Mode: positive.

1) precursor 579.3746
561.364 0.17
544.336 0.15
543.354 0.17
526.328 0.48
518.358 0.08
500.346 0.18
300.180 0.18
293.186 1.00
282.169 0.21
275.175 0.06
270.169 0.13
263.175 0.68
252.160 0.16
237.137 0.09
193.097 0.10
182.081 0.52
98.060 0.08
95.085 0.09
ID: Ion C30H51N4O7+, likely [M+H]+ of C30H50N4O7; structure open. (p = 0.84). Retention 3.9 min.
Peak assignments: 561.364 C30H49N4O6+ (loss of H2O) | 543.354 C30H47N4O5+ (loss of 2 H2O) | 526.328 C30H44N3O5+ (loss of 2 H2O + NH3) | 518.358 C29H48N3O5+ (loss of CH3NO2) | 500.346 C26H48N2O7+• | 300.180 C15H26NO5+ | 293.186 C16H25N2O3+ | 282.169 C15H24NO4+ | 275.175 C16H23N2O2+ | 270.169 C12H22N4O3+• | 263.175 C15H23N2O2+ | 252.160 C14H22NO3+ | 193.097 C10H13N2O2+ | 182.081 C9H12NO3+ | 98.060 C5H8NO+ | 95.085 C7H11+

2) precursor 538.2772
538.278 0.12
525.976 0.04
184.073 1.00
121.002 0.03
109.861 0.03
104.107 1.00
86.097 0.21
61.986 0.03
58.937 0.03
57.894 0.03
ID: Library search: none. Ranked ion formulas (unconfirmed): C29H41NNaO7+ (score 0.46, explains 69%). Fragments with one fitting formula: 104.107 C5H14NO+, 86.097 C5H12N+. Commonly read as 104.107 (choline), though other structures fit. Retention 3.9 min.

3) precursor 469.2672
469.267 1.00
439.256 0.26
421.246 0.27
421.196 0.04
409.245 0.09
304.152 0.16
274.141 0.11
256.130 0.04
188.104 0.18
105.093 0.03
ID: Tentative composition C25H38N2NaO5+. (p = 0.71). Retention 4.1 min.
Peak assignments: 469.267 C25H38N2NaO5+ precursor | 439.256 C24H36N2NaO4+ (loss of CH2O) | 421.246 C24H34N2NaO3+ (loss of CH4O2) | 409.245 C23H34N2NaO3+ (loss of C2H4O2) | 304.152 C15H23NNaO4+ | 274.141 C14H21NNaO3+ | 256.130 C14H19NNaO2+ | 188.104 C10H15NNaO+

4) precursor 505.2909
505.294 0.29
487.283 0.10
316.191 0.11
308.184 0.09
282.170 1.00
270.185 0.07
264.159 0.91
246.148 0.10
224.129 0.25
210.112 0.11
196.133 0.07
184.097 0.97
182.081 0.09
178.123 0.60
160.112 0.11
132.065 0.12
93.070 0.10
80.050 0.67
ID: Tentative composition C27H41N2O7+. (p = 0.70). Retention 4.1 min.
Peak assignments: 505.294 C27H41N2O7+ precursor | 316.191 C19H26NO3+ | 282.170 C15H24NO4+ | 270.185 C18H24NO+ | 264.159 C15H22NO3+ | 224.129 C12H18NO3+ | 210.112 C11H16NO3+ | 196.133 C11H18NO2+ | 184.097 C9H14NO3+ | 182.081 C9H12NO3+ | 178.123 C11H16NO+ | 160.112 C11H14N+ | 132.065 C5H10NO3+ | 93.070 C7H9+ | 80.050 C5H6N+

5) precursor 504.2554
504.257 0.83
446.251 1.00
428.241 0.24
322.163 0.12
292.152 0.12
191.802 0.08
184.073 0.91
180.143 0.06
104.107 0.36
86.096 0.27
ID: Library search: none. No confident formula. Fragments with one fitting formula: 104.107 C5H14NO+, 86.096 C5H12N+. Commonly read as 104.107 (choline), though other structures fit. Retention 4.3 min.

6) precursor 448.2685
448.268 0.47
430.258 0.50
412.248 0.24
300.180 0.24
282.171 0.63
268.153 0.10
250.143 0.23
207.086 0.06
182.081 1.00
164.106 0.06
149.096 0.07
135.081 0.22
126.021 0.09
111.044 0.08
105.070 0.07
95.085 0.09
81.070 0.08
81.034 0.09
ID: Tentative composition C25H38NO6+. (p = 0.79). Retention 4.5 min.
Peak assignments: 448.268 C25H38NO6+ precursor | 430.258 C25H36NO5+ (loss of H2O) | 412.248 C25H34NO4+ (loss of 2 H2O) | 300.180 C15H26NO5+ | 282.171 C15H24NO4+ | 250.143 C14H20NO3+ | 207.086 C8H15O6+ | 182.081 C9H12NO3+ | 164.106 C10H14NO+ | 149.096 C10H13O+ | 135.081 C9H11O+ | 111.044 C6H7O2+ | 105.070 C8H9+ | 95.085 C7H11+ | 81.070 C6H9+ | 81.034 C5H5O+

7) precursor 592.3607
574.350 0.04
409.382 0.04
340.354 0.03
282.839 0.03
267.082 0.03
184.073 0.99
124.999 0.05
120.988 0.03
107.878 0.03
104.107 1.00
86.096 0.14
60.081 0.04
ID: Tentative composition C29H55NO9P+. (p = 0.60). Retention 4.6 min.
Peak assignments: 184.073 C5H15NO4P+ | 124.999 C2H6O4P+ | 104.107 C5H14NO+ | 86.096 C5H12N+ | 60.081 C3H10N+

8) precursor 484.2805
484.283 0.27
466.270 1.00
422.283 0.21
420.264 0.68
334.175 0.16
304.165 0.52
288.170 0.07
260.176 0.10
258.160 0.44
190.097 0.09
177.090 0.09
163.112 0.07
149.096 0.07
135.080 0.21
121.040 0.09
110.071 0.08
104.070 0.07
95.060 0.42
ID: Ion C27H38N3O5+, likely [M+H]+ of C27H37N3O5; structure open. (p = 0.85). Retention 4.6 min.
Peak assignments: 484.283 C27H38N3O5+ precursor | 466.270 C27H36N3O4+ (loss of H2O) | 420.264 C26H34N3O2+ (loss of CH2O2 + H2O) | 334.175 C17H24N3O4+ | 304.165 C16H22N3O3+ | 260.176 C15H22N3O+ | 258.160 C15H20N3O+ | 190.097 C10H12N3O+ | 163.112 C11H15O+ | 149.096 C10H13O+ | 135.080 C9H11O+ | 121.040 C6H5N2O+ | 110.071 C5H8N3+ | 104.070 C4H10NO2+ | 95.060 C5H7N2+

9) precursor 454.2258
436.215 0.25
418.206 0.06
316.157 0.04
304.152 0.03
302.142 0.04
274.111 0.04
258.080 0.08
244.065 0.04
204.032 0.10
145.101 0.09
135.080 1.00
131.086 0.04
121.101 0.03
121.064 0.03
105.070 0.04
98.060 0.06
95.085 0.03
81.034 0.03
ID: Tentative composition C23H36NO6S+. (p = 0.85). Retention 4.8 min.
Peak assignments: 436.215 C23H34NO5S+ (loss of H2O) | 418.206 C23H32NO4S+ (loss of 2 H2O) | 274.111 C12H20NO4S+ | 258.080 C11H16NO4S+ | 204.032 C7H10NO4S+ | 145.101 C11H13+ | 135.080 C9H11O+ | 131.086 C10H11+ | 105.070 C8H9+ | 98.060 C5H8NO+

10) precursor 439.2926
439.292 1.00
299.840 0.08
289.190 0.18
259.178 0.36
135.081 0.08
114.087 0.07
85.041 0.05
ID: Tentative composition C25H40N2NaO3+. (p = 0.51). Retention 4.8 min.
Peak assignments: 439.292 C25H40N2NaO3+ precursor | 289.190 C17H25N2O2+ | 259.178 C14H24N2NaO+ | 135.081 C9H11O+

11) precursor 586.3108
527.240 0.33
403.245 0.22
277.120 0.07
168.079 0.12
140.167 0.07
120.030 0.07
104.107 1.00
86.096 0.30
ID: Ion C27H50NNaO9P+, likely [M+Na]+ of C27H50NO9P; structure open. Likely class: Glycerophospholipids. (p = 0.84). Retention 4.9 min.
Peak assignments: 104.107 C5H14NO+ | 86.096 C5H12N+

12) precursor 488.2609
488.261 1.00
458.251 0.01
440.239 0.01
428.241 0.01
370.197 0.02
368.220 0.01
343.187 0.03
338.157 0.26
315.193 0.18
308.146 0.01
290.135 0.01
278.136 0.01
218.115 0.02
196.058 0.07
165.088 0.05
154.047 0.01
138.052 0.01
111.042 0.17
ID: Ion C25H39NNaO7+, likely [M+Na]+ of C25H39NO7; structure open. (p = 0.86). Retention 4.9 min.
Peak assignments: 488.261 C25H39NNaO7+ precursor | 458.251 C24H37NNaO6+ (loss of CH2O) | 343.187 C19H28NaO4+ | 338.157 C15H25NNaO6+ | 315.193 C18H28NaO3+ | 308.146 C14H23NNaO5+ | 218.115 C11H17NNaO2+ | 196.058 C7H11NNaO4+ | 165.088 C8H14NaO2+ | 138.052 C5H9NNaO2+ | 111.042 C4H8NaO2+

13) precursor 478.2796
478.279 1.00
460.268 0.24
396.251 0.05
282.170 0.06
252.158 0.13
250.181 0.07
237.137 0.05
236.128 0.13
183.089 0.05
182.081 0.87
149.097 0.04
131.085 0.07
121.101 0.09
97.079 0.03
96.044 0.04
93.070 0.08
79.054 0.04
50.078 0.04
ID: Ion C26H40NO7+, likely [M+H]+ of C26H39NO7; structure open. (p = 0.88). Retention 4.9 min.
Peak assignments: 478.279 C26H40NO7+ precursor | 282.170 C15H24NO4+ | 252.158 C14H22NO3+ | 250.181 C15H24NO2+ | 236.128 C13H18NO3+ | 182.081 C9H12NO3+ | 149.097 C10H13O+ | 131.085 C10H11+ | 96.044 C5H6NO+ | 93.070 C7H9+ | 79.054 C6H7+

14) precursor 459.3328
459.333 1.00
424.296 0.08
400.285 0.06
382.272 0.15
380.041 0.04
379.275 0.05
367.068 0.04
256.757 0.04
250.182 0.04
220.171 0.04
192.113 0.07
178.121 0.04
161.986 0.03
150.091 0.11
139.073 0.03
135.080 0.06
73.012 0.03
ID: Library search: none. Ranked ion formulas (unconfirmed): C26H43N4O3+ (score 0.17, explains 59%). Losses from the precursor: H2O + NH3 to 424.296. Fragments with one fitting formula: 150.091 C9H12NO+, 135.080 C9H11O+. Retention 4.9 min.

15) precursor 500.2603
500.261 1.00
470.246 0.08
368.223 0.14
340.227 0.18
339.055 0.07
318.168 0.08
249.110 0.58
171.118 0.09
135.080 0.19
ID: Ion C26H39NNaO7+, likely [M+Na]+ of C26H39NO7; structure open. Another ion of the same compound would help confirm this. (p = 0.76). Retention 5.0 min.
Peak assignments: 500.261 C26H39NNaO7+ precursor | 368.223 C23H30NO3+ | 340.227 C22H30NO2+ | 318.168 C16H25NNaO4+ | 249.110 C12H18NaO4+ | 171.118 C13H15+ | 135.080 C9H11O+

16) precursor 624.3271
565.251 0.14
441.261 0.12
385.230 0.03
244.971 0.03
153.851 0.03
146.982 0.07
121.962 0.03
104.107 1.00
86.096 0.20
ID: Probably PC 22:4;O, C30H52NO9P, as [M+Na]+. (p = 0.87). Retention 5.0 min.
Peak assignments: 146.982 C2H5NaO4P+ | 104.107 C5H14NO+ | 86.096 C5H12N+

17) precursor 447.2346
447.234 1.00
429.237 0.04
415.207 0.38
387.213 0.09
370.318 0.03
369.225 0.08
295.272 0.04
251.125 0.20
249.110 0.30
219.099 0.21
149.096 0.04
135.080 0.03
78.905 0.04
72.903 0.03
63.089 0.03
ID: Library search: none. No confident formula. Losses from the precursor: CH4O to 415.207, C2H4O2 to 387.213. Fragments with one fitting formula: 149.096 C10H13O+, 135.080 C9H11O+. Retention 5.0 min.

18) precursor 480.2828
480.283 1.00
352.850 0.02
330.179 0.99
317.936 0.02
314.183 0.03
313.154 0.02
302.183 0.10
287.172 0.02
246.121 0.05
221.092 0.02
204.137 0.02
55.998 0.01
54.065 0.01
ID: Ion C26H39N3NaO4+, likely [M+Na]+ of C26H39N3O4; structure open. (p = 0.73). Retention 5.0 min.
Peak assignments: 480.283 C26H39N3NaO4+ precursor | 330.179 C16H25N3NaO3+ | 302.183 C15H25N3NaO2+ | 246.121 C11H17N3NaO2+

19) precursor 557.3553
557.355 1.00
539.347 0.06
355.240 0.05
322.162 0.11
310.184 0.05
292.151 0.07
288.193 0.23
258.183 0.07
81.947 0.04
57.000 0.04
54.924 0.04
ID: Ion C30H50N2NaO6+, likely [M+Na]+ of C30H50N2O6; structure open. Another ion of the same compound would help confirm this. (p = 0.77). Retention 5.0 min.
Peak assignments: 557.355 C30H50N2NaO6+ precursor | 539.347 C30H48N2NaO5+ (loss of H2O) | 322.162 C15H25NNaO5+ | 292.151 C14H23NNaO4+ | 288.193 C16H27NNaO2+ | 258.183 C15H25NNaO+

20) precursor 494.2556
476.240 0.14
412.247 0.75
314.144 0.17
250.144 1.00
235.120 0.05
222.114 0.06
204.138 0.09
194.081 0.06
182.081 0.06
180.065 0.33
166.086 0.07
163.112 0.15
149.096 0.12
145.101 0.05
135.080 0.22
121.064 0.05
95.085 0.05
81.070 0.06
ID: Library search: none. No confident formula. Fragments with one fitting formula: 163.112 C11H15O+, 149.096 C10H13O+, 145.101 C11H13+, 135.080 C9H11O+, 95.085 C7H11+, 81.070 C6H9+. Retention 5.1 min.

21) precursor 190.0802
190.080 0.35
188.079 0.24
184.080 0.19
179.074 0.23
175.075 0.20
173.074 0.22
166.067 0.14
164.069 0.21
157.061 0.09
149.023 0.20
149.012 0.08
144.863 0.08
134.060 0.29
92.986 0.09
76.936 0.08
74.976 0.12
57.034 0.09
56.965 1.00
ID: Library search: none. No confident formula. Retention 5.2 min.

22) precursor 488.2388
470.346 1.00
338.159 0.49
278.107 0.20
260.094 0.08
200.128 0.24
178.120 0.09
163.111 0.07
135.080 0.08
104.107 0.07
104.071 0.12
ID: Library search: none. No confident formula. Fragments with one fitting formula: 104.107 C5H14NO+, 104.071 C4H10NO2+. Retention 5.2 min.

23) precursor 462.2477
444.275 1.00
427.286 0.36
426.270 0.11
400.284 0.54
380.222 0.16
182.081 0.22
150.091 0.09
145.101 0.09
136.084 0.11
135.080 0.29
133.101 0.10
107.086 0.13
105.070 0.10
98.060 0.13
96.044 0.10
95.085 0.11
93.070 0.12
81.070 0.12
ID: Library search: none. No confident formula. Losses from the precursor: HCl to 426.270. Fragments with one fitting formula: 150.091 C9H12NO+, 145.101 C11H13+, 135.080 C9H11O+, 107.086 C8H11+, 105.070 C8H9+, 98.060 C5H8NO+, 96.044 C5H6NO+, 95.085 C7H11+, 93.070 C7H9+, 81.070 C6H9+. Retention 5.2 min.

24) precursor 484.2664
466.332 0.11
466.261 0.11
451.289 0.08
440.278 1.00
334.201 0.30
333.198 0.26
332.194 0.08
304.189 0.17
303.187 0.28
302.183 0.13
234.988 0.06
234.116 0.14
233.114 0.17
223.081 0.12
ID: Ion C26H39NNaO6+, likely [M+Na]+ of C26H39NO6; structure open. Another ion of the same compound would help confirm this. (p = 0.88). Retention 5.2 min.
Peak assignments: 440.278 C25H39NNaO4+ (loss of CO2) | 334.201 C19H28NO4+ | 304.189 C16H27NNaO3+ | 233.114 C12H18NaO3+

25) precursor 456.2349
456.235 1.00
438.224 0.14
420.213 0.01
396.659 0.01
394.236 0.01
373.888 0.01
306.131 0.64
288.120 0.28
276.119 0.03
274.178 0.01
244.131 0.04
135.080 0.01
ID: Tentative composition C24H35NNaO6+. A better scan would help confirm this. (p = 0.71). Retention 5.2 min.
Peak assignments: 456.235 C24H35NNaO6+ precursor | 438.224 C24H33NNaO5+ (loss of H2O) | 306.131 C14H21NNaO5+ | 288.120 C14H19NNaO4+ | 244.131 C13H19NNaO2+

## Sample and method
Source given for the study: environmental samples
Mass spectrometer: Q Exactive
Preparation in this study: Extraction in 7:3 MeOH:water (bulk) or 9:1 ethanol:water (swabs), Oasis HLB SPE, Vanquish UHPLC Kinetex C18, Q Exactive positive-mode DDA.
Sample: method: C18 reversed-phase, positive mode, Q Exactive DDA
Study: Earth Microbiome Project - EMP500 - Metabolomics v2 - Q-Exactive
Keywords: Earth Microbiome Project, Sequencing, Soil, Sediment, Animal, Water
